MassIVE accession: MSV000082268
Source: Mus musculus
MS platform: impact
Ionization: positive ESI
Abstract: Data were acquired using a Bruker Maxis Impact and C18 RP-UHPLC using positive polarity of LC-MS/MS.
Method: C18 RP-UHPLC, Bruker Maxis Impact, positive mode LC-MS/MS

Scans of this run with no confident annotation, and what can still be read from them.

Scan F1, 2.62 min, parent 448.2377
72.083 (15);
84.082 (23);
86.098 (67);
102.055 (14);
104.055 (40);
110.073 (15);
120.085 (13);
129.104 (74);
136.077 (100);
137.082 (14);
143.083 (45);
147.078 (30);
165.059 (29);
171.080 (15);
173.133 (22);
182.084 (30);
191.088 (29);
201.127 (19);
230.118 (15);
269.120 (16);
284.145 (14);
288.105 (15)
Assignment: Low-mass fragments fit 173.133 C13H17+, 102.055 C4H8NO2+. No confident formula. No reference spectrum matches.

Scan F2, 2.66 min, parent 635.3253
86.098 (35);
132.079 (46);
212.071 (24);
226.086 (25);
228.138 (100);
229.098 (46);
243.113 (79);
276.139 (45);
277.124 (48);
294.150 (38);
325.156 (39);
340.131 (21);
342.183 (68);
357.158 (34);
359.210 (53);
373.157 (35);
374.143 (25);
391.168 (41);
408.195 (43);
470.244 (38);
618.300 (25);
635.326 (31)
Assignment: Ranked ion formulas (unconfirmed): C33H48N4NaO5S+ (95% of fragment height). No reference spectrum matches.

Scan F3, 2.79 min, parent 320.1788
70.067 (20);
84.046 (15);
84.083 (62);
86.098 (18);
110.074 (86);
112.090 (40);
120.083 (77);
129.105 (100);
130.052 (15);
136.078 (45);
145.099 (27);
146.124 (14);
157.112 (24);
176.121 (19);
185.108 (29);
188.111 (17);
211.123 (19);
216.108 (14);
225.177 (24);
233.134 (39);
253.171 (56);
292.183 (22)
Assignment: Neutral losses: CO to 292.183. No confident formula. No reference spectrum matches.

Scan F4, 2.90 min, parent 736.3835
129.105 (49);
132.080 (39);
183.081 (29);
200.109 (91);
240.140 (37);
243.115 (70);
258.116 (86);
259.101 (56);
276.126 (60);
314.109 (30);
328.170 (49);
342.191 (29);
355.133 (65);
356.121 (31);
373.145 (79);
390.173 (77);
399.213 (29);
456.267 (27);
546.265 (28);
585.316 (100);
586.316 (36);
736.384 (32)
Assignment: Low-mass fragments fit 132.080 C9H10N+. No confident formula. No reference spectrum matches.

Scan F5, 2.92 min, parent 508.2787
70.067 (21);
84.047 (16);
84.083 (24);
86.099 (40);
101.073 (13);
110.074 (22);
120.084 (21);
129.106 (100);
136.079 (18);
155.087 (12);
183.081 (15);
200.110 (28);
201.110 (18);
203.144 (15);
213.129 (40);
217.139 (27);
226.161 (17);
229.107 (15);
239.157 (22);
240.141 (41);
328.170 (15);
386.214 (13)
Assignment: The ion is C24H38N5O7+. This scan alone may not settle the call. Much of the strong signal is not assigned to this ion.

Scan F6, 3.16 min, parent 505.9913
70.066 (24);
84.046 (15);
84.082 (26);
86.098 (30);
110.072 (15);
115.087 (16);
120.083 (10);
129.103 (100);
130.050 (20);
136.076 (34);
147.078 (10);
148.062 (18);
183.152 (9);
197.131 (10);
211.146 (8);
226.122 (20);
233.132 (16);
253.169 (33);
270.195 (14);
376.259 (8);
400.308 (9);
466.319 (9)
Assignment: Low-mass fragments fit 148.062 C6H6N5+, 136.076 C8H10NO+, 130.050 C5H8NO3+. No confident formula. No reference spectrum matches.

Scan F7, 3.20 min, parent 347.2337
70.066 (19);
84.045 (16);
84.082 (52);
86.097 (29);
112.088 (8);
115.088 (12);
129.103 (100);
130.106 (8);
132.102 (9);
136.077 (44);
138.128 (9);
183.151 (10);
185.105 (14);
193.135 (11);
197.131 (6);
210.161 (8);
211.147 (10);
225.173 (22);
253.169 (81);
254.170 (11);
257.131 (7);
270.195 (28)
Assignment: Low-mass fragments fit 138.128 C9H16N+, 132.102 C6H14NO2+, 112.088 C5H10N3+. No confident formula. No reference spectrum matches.

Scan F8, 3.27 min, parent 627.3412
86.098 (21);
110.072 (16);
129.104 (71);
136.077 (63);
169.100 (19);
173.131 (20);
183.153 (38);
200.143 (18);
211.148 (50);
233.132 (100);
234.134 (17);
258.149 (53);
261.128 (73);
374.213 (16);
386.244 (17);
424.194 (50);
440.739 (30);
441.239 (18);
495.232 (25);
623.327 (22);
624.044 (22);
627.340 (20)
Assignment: Low-mass fragments fit 110.072 C5H8N3+. No confident formula. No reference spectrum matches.

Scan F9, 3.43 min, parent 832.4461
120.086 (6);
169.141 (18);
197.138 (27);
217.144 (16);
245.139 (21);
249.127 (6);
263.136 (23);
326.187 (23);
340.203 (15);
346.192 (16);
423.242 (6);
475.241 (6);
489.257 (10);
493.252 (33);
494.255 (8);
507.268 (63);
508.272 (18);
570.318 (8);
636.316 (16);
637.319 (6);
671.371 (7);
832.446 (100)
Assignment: Ion formula probably C40H62N7O12+. This ion alone may not settle the call.
Annotated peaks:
  832.446 C40H62N7O12+ precursor
  671.371 C38H49N5O6+•
  570.318 C31H44N3O7+
  493.252 C20H37N4O10+
  489.257 C21H37N4O9+
  475.241 C20H35N4O9+
  346.192 C22H24N3O+
  340.203 C20H26N3O2+
  326.187 C19H24N3O2+
  263.136 C9H19N4O5+
  249.127 C18H17O+
  217.144 C11H21O4+
  197.138 C7H15N7+•

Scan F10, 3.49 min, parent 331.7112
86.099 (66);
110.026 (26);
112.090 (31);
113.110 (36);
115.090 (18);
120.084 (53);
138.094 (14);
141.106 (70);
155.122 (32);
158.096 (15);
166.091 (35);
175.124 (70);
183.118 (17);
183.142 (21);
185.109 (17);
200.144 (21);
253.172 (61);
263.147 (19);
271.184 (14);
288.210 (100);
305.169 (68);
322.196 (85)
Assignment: No confident formula. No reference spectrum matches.

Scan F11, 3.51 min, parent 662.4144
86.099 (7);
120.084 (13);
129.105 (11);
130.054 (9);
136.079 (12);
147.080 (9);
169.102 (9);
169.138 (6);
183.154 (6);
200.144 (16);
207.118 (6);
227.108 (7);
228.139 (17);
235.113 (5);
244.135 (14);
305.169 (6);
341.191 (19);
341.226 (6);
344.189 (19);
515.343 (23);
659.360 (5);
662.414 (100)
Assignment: Low-mass fragments fit 169.102 C13H13+. No confident formula. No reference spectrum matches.

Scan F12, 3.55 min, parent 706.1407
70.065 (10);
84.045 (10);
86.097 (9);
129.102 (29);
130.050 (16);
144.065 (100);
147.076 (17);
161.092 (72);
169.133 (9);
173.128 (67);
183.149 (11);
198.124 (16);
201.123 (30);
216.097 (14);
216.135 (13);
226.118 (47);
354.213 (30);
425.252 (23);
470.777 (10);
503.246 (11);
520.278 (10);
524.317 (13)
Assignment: Low-mass fragments fit 161.092 C6H13N2O3+, 147.076 C5H11N2O3+, 144.065 C6H10NO3+, 130.050 C5H8NO3+, 84.045 C4H6NO+, 70.065 C4H8N+. No confident formula. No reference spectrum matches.

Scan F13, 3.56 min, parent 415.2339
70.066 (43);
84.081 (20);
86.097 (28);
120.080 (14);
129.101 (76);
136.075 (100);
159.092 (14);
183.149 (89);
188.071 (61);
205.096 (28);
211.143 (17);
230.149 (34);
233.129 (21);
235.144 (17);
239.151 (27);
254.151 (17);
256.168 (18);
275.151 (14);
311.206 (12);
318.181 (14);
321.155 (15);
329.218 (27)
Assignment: Ion formula probably C22H31N4O4+. This scan alone may not settle the call.
Candidates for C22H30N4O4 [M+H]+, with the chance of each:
  0.17 CC(C)CC(NC(=O)C1CCCN1)C(=O)NC(Cc1c[nH]c2ccccc12)C(=O)O
  0.13 CCC(C)C(NC(=O)C1CCCN1)C(=O)NC(Cc1c[nH]c2ccccc12)C(=O)O
  0.70 none of these
Annotated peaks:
  318.181 C17H24N3O3+ (C5H7NO lost)
  275.151 C14H19N4O2+
  254.151 C12H20N3O3+
  239.151 C11H19N4O2+
  235.144 C13H19N2O2+
  233.129 C13H17N2O2+
  188.071 C11H10NO2+
  183.149 C10H19N2O+
  159.092 C10H11N2+
  136.075 C8H10NO+
  86.097 C5H12N+
  84.081 C5H10N+
  70.066 C4H8N+

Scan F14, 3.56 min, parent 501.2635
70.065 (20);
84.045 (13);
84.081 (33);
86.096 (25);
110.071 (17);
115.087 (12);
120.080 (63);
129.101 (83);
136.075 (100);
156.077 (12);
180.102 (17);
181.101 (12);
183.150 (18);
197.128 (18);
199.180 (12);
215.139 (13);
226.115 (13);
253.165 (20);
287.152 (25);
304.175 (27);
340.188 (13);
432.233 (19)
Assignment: Low-mass fragments fit 156.077 C6H10N3O2+, 136.075 C8H10NO+, 115.087 C5H11N2O+, 110.071 C5H8N3+, 86.096 C5H12N+, 84.081 C5H10N+, 84.045 C4H6NO+, 70.065 C4H8N+. No confident formula. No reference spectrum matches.

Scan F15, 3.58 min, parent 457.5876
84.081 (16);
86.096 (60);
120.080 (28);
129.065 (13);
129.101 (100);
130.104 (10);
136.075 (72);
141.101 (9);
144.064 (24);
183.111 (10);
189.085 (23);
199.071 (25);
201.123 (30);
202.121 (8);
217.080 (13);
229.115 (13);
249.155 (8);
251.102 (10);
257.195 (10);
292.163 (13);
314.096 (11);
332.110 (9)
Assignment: Low-mass fragments fit 84.081 C5H10N+. No confident formula. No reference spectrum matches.

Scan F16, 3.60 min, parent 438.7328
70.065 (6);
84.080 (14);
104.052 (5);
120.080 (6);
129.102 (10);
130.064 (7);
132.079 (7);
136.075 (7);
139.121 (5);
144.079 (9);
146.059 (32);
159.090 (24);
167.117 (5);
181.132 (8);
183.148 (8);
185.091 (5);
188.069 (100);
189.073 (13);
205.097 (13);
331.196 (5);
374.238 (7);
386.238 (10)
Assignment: Low-mass fragments fit 84.080 C5H10N+, 70.065 C4H8N+. No confident formula. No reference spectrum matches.

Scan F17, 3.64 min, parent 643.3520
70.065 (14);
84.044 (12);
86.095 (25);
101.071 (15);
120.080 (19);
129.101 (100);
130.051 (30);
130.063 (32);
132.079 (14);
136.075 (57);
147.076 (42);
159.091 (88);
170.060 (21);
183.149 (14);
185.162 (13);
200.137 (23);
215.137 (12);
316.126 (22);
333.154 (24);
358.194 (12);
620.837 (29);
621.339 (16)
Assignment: Low-mass fragments fit 101.071 C4H9N2O+, 84.044 C4H6NO+, 70.065 C4H8N+. No confident formula. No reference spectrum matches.

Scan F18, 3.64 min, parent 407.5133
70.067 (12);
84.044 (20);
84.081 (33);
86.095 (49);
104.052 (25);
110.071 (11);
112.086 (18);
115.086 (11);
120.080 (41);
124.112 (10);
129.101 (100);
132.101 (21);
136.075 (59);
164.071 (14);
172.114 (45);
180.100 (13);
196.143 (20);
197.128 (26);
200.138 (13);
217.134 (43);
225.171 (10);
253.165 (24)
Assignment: Low-mass fragments fit 124.112 C8H14N+, 84.081 C5H10N+, 84.044 C4H6NO+. No confident formula. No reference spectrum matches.

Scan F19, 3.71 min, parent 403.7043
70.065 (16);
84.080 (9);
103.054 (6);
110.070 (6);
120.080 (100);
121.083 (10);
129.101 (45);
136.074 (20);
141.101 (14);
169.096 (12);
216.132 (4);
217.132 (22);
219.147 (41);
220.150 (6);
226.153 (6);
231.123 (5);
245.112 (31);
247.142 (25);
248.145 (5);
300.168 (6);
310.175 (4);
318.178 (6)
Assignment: Low-mass fragments fit 84.080 C5H10N+, 70.065 C4H8N+. No confident formula. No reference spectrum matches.

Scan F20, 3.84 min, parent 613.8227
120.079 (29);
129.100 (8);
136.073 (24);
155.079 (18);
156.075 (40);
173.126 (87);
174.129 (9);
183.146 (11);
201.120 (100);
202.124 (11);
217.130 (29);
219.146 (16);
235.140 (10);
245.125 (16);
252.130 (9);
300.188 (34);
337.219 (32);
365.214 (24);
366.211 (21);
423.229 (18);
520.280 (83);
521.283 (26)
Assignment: No confident formula. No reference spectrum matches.

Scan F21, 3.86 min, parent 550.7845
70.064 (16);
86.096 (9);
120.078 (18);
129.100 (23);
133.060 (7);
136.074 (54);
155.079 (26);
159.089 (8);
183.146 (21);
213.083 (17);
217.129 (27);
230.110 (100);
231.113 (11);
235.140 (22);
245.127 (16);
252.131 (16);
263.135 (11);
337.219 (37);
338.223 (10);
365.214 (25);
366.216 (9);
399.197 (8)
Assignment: Low-mass fragments fit 86.096 C5H12N+. No confident formula. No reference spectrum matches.

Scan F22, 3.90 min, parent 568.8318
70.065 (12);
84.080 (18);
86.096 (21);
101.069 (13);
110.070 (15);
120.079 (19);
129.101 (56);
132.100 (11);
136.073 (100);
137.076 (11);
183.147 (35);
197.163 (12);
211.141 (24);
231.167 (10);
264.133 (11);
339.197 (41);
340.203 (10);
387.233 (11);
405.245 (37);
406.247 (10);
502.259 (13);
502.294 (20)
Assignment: Low-mass fragments fit 70.065 C4H8N+. No confident formula. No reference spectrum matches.
